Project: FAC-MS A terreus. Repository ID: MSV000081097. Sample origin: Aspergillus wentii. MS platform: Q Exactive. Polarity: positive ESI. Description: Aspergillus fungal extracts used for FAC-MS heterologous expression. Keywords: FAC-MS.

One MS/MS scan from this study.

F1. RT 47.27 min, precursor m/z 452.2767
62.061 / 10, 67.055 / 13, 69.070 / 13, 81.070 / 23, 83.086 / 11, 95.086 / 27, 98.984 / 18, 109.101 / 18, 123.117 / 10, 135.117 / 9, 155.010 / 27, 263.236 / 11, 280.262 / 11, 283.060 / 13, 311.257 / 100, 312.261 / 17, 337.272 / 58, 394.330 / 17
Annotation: Small ions: 135.117 C10H15+, 123.117 C9H15+, 109.101 C8H13+, 95.086 C7H11+, 83.086 C6H11+. No confident formula. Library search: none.
